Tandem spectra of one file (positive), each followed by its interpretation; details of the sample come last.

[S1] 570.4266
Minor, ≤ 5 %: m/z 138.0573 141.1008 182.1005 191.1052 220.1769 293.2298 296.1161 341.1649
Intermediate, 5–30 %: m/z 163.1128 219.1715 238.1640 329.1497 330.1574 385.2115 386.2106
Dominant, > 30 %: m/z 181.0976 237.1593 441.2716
Best ion formula, uncertain: C34H56N3O4+. Another ion of the same compound would help confirm this. Retention time: 7.9 min.
Peak assignments: 441.2716 C26H37N2O4+; 385.2115 C22H29N2O4+; 329.1497 C18H21N2O4+; 237.1593 C13H21N2O2+; 181.0976 C9H13N2O2+

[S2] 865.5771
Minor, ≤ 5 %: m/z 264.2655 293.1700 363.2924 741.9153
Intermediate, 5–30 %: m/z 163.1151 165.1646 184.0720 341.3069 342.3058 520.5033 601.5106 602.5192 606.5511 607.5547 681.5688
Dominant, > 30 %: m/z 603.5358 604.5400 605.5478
Likely the lipid PI 36:1 (C45H85O13P, [M+H]+). Retention time: 7.8 min.
Peak assignments: 605.5478 C39H73O4+; 604.5400 C39H72O4+•; 603.5358 C39H71O4+; 184.0720 C9H12O4+•

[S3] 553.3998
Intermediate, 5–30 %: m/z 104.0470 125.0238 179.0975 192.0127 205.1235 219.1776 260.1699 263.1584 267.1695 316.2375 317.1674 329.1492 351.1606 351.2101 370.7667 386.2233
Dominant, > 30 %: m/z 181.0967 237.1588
C34H53N2O4+; most likely C34H52N2O4 as [M+H]+. No structure assigned. Retention time: 7.9 min.
Peak assignments: 329.1492 C18H21N2O4+; 267.1695 C14H23N2O3+; 237.1588 C13H21N2O2+; 181.0967 C9H13N2O2+; 125.0238 C6H5O3+
Structure candidates for C34H52N2O4 [M+H]+, most likely first: Antioxidant 1024, CC(C)(C)c1cc(CCC(=O)NNC(=O)CCc2cc(C(C)(C)C)c(O)c(C(C)(C)C)c2)cc(C(C)(C)C)c1O, p=30%; CC(C)Cc1cc(CCC(=O)NNC(=O)CCc2cc(C(C)(C)C)c(O)c(C(C)(C)C)c2)cc(C(C)(C)C)c1O, p=10%; something else, p=60%

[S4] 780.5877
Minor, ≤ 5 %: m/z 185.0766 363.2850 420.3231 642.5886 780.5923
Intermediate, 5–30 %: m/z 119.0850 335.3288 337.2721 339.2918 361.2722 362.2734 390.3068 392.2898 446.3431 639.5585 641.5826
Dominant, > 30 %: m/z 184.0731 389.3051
Best ion formula, uncertain: C45H83NO7P+. Class: Glycerophospholipids. Retention time: 7.9 min.
Peak assignments: 780.5923 C45H83NO7P+ precursor; 641.5826 C43H77O3+; 392.2898 C20H43NO4P+; 389.3051 C25H41O3+; 361.2722 C23H37O3+; 339.2918 C24H37N+•; 337.2721 C21H37O3+; 335.3288 C23H43O+; 184.0731 C5H15NO4P+; 119.0850 C9H11+

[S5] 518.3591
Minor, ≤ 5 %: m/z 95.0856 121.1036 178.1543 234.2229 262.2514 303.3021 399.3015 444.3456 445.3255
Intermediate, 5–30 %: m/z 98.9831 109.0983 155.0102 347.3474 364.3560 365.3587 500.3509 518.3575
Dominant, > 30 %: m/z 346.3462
C27H53NO6P+; most likely C27H52NO6P as [M+H]+. No structure assigned. Retention time: 8.0 min.
Peak assignments: 518.3575 C27H53NO6P+ precursor; 500.3509 C27H51NO5P+; 364.3560 C24H46NO+; 346.3462 C24H44N+; 155.0102 C3H8O5P+; 98.9831 H4O4P+

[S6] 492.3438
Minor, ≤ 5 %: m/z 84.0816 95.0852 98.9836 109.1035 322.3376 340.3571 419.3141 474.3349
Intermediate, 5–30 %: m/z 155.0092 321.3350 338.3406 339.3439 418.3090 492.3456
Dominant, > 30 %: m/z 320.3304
Likely the lipid LPE O-20:2 (C25H50NO6P, [M+H]+). Retention time: 7.8 min.
Peak assignments: 492.3456 C25H51NO6P+ precursor; 474.3349 C25H49NO5P+; 418.3090 C22H45NO4P+; 338.3406 C22H44NO+; 320.3304 C22H42N+; 155.0092 C3H8O5P+

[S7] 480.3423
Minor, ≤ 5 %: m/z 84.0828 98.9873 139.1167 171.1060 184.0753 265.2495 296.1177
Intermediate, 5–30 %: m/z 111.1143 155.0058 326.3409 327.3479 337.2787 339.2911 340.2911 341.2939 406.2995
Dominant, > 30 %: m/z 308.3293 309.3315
Best ion formula, uncertain: C24H51NO6P+. This scan alone may not settle the call. Retention time: 7.9 min.
Peak assignments: 326.3409 C21H44NO+; 308.3293 C21H42N+

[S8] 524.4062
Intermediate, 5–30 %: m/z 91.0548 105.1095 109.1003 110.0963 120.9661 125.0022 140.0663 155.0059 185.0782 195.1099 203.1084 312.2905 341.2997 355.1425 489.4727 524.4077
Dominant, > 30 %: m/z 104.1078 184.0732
C27H59NO6P+; most likely C27H58NO6P as [M+H]+. No structure assigned. Retention time: 8.1 min.

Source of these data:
Organism or sample type: Homo sapiens
Mass spectrometer: maXis
Sample metadata: extract: ethyl acetate and methanol; clinical group: cystic fibrosis; material: sputum; method: Bruker maXis Impact II, C18 reversed-phase LC-MS/MS
Project: Longitudinal CF Sputum Samples
MassIVE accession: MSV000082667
